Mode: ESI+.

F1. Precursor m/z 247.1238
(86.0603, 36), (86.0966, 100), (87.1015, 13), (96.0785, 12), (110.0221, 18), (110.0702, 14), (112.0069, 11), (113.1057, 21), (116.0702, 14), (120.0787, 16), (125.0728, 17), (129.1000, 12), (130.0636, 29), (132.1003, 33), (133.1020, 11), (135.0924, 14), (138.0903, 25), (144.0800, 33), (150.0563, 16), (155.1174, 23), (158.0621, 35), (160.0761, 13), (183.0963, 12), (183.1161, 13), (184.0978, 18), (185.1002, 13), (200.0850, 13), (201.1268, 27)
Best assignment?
By mass alone: 144.0800 C10H10N+, 116.0702 C5H10NO2+, 86.0966 C5H12N+, 86.0603 C4H8NO+. Commonly read as 86.0966 (leucine or isoleucine immonium), though other structures fit. No formula scored well. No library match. It comes off at 0.7 min.

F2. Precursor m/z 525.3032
(116.0694, 13), (120.0446, 15) [C7H6NO+], (129.1025, 40) [C6H13N2O+], (159.0893, 10), (169.1345, 100), (170.1377, 14), (175.1191, 18) [C6H15N4O2+], (187.0687, 10) [C5H9N5O3+•], (188.0702, 63) [C11H10NO2+], (189.1227, 14) [C8H17N2O3+], (197.1282, 74) [C10H17N2O2+], (205.0944, 13), (240.0947, 12), (240.1338, 24) [C11H18N3O3+], (254.1497, 29) [C12H20N3O3+], (261.0572, 11) [C6H9N6O6+], (267.1327, 10) [C13H19N2O4+], (271.1751, 10) [C12H23N4O3+], (286.1772, 65), (287.1792, 10), (309.1926, 8) [C15H25N4O3+], (319.1760, 10), (337.1867, 23) [C16H25N4O4+], (339.2018, 11) [C16H27N4O4+], (408.2648, 16) [C23H32N6O+•], (436.2525, 18) [C21H34N5O5+], (437.2609, 11) [C21H35N5O5+•], (525.3013, 49) [C24H41N6O7+ (precursor)]
Identity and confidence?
C24H41N6O7+; most likely C24H40N6O7 as [M+H]+. No structure assigned. Class: Polypeptides. It comes off at 0.9 min.

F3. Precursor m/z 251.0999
(84.0822, 7), (84.9641, 6), (91.0541, 11) [C7H7+], (103.0536, 17) [C8H7+], (104.0491, 13) [C7H6N+], (107.0458, 10), (115.0539, 6) [C9H7+], (116.0571, 6), (116.0720, 9), (118.0832, 7), (120.0441, 7) [C7H6NO+], (120.0802, 100) [C8H10N+], (121.0825, 20), (123.0533, 7) [C4H8N2NaO+], (129.1048, 9), (133.0759, 9) [C8H9N2+], (136.0762, 7) [C8H10NO+], (136.0993, 6), (171.0105, 12), (179.1165, 7), (181.0078, 7), (183.0434, 6), (198.9270, 11), (209.1244, 7), (216.9393, 10), (233.0358, 6), (234.9513, 30), (244.0918, 11)
What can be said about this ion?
Tentative composition C10H16N2NaO4+. This ion alone may not settle the call. It comes off at 1.3 min.

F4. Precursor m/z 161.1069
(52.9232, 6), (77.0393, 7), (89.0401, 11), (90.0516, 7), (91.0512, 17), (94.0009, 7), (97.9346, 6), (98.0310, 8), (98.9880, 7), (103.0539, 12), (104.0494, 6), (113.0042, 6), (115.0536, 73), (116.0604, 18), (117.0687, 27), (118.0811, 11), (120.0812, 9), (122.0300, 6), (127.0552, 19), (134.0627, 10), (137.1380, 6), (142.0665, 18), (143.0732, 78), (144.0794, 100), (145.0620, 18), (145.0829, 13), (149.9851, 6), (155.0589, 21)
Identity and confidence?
Tentative composition C10H13N2+. This ion alone may not settle the call. It comes off at 1.3 min.

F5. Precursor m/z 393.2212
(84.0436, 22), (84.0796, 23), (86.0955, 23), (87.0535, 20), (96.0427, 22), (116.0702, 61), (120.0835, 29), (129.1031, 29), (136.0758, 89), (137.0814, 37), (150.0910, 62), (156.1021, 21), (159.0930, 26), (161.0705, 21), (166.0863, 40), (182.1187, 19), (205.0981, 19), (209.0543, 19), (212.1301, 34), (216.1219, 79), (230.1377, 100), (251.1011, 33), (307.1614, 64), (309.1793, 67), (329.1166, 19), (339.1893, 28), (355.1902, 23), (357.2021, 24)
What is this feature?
Neutral losses: 3 H2O to 339.1893. By mass alone: 156.1021 C8H14NO2+, 136.0758 C8H10NO+, 116.0702 C5H10NO2+, 86.0955 C5H12N+, 84.0436 C4H6NO+. Commonly read as 136.0758 (tyrosine immonium), 86.0955 (leucine or isoleucine immonium), 84.0436 (glutamate or glutamine fragment), though other structures fit. No formula scored well. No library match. It comes off at 1.3 min.

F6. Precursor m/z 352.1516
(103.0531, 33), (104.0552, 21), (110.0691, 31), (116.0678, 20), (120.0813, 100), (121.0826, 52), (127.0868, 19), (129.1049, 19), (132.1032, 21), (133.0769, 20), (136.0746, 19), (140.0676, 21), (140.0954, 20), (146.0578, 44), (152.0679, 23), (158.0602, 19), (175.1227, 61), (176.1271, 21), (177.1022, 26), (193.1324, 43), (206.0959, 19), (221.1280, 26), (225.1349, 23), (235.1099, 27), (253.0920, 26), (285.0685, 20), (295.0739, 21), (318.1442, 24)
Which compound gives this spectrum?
By mass alone: 127.0868 C6H11N2O+, 120.0813 C8H10N+. Commonly read as 120.0813 (phenylalanine immonium), though other structures fit. No formula scored well. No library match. It comes off at 1.3 min.

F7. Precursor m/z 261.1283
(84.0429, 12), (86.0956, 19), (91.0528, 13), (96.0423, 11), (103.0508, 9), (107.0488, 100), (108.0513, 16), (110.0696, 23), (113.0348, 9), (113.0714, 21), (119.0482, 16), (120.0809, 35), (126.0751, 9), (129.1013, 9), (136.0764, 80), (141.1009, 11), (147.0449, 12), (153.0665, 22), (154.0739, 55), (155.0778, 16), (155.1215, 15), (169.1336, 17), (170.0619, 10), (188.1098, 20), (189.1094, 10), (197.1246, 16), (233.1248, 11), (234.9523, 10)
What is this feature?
By mass alone: 169.1336 C9H17N2O+, 113.0714 C5H9N2O+. Candidate ion formulas, none certain: C11H21N2O3S+ (61% of fragment height). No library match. It comes off at 1.4 min.

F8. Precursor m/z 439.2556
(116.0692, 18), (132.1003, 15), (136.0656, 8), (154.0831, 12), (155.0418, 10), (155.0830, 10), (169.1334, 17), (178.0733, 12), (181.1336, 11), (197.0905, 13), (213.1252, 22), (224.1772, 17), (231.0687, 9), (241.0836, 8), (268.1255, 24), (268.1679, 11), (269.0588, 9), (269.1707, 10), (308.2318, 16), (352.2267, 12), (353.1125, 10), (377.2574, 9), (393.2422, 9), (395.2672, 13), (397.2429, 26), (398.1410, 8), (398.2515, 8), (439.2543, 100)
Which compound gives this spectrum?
Neutral losses: C2H2O to 397.2429, CO2 to 395.2672. No formula scored well. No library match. It comes off at 1.8 min.

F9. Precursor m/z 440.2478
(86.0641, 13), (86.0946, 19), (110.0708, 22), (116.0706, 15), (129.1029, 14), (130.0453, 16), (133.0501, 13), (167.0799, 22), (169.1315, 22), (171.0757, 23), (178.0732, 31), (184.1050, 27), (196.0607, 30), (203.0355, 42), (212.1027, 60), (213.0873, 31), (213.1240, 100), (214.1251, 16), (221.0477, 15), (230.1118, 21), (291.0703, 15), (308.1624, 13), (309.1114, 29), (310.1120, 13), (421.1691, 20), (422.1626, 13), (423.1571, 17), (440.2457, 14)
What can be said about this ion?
By mass alone: 171.0757 C7H11N2O3+, 129.1029 C6H13N2O+, 116.0706 C5H10NO2+, 110.0708 C5H8N3+. Commonly read as 110.0708 (histidine immonium), though other structures fit. No formula scored well. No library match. It comes off at 2.3 min.

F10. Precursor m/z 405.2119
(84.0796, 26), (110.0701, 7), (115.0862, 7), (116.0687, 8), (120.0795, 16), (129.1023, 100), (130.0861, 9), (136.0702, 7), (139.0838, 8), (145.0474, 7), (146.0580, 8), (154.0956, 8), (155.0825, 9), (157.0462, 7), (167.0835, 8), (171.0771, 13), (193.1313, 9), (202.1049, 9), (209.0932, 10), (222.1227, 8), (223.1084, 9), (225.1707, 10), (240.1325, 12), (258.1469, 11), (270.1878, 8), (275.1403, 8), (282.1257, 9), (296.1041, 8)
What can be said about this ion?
By mass alone: 129.1023 C6H13N2O+, 115.0862 C5H11N2O+. No formula scored well. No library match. It comes off at 2.3 min.

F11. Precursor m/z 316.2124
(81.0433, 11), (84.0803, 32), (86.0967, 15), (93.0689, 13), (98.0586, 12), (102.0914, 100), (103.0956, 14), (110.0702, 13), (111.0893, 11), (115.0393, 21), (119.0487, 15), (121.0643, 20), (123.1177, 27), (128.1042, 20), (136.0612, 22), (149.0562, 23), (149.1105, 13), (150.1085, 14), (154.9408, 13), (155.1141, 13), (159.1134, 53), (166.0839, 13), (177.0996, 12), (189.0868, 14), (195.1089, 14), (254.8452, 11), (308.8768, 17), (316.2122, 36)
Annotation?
Tentative composition C16H30NO5+. The call may need more than this one scan. It comes off at 2.3 min.

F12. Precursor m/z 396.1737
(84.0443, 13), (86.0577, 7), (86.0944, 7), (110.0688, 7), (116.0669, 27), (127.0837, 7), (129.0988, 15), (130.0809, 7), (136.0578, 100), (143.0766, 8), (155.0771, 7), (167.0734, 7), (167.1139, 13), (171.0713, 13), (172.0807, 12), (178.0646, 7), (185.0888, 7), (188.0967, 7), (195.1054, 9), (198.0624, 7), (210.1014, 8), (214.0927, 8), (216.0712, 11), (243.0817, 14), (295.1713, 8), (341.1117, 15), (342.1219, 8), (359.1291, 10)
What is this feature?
By mass alone: 84.0443 C4H6NO+. No formula scored well. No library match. It comes off at 2.4 min.

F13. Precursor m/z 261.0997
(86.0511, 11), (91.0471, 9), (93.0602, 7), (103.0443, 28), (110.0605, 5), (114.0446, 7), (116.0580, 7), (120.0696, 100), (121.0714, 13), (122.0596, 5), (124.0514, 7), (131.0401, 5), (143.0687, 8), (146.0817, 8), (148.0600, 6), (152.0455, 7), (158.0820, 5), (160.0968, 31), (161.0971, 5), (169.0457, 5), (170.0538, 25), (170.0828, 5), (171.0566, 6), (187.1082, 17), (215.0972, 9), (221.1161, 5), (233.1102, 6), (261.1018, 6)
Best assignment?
By mass alone: 160.0968 C7H14NO3+, 146.0817 C6H12NO3+. Candidate ion formulas, none certain: C10H18N2O4P+ (46% of fragment height). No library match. It comes off at 2.5 min.

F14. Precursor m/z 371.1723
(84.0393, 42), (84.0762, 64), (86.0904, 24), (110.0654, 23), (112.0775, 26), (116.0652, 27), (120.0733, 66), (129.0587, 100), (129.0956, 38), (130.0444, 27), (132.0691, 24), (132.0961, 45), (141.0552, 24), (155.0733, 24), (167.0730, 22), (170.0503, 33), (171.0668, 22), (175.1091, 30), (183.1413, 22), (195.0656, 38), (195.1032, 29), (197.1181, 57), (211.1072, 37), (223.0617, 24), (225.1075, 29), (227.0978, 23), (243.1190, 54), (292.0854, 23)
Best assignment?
By mass alone: 141.0552 C7H9O3+. No formula scored well. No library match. It comes off at 2.6 min.

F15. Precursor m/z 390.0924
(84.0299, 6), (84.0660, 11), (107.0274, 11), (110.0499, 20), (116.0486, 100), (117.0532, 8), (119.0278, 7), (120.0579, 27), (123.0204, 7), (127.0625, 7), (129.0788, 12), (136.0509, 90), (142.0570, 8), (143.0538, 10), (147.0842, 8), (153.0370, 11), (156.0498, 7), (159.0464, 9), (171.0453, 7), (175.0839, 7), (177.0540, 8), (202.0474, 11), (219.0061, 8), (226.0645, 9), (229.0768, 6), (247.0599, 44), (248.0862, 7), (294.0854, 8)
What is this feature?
By mass alone: 116.0486 C8H6N+. No formula scored well. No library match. It comes off at 2.7 min.

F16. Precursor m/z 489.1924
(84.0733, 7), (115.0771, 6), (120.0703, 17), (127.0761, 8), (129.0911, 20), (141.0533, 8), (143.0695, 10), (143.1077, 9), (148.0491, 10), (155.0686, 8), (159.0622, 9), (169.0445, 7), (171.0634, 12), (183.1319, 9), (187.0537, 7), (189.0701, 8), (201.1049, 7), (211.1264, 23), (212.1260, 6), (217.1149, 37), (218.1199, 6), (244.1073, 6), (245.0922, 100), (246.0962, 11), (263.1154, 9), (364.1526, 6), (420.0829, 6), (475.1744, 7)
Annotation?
By mass alone: 129.0911 C7H13O2+, 127.0761 C7H11O2+. No formula scored well. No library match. It comes off at 2.8 min.

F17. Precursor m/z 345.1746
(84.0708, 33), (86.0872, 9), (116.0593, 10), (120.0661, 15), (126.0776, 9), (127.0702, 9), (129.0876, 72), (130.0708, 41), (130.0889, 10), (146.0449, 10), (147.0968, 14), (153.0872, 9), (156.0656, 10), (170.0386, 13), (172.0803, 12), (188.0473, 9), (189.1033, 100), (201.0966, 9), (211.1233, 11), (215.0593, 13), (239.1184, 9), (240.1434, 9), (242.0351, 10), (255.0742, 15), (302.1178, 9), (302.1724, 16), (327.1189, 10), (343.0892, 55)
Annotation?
By mass alone: 120.0661 C4H10NO3+. No formula scored well. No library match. It comes off at 2.8 min.

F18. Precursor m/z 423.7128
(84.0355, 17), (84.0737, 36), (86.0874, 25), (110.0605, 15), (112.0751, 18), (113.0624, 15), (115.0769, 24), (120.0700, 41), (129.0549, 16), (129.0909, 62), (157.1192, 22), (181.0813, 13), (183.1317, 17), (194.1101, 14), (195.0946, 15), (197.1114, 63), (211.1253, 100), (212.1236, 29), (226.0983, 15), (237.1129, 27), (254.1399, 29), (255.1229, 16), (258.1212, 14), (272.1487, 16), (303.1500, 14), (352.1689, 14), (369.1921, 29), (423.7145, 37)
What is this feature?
By mass alone: 129.0549 C6H9O3+, 110.0605 C6H8NO+. No formula scored well. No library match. It comes off at 2.9 min.

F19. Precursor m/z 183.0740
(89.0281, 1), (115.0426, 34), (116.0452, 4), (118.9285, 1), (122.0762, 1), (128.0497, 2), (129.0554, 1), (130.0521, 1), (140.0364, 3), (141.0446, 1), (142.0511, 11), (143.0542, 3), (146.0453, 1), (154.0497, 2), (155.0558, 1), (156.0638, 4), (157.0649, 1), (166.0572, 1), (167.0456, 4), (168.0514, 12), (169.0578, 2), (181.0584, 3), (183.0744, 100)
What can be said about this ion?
Neutral losses: HCN to 156.0638. No formula scored well. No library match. It comes off at 2.9 min.

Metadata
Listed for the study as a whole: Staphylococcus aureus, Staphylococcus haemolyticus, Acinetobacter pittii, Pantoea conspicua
MS platform: maXis
Material: bacterial isolate extract
Method: C18 reversed phase, positive mode, maXis Impact
Extract: 50% methanol
Data set: Metabolome vs Metagenome Project
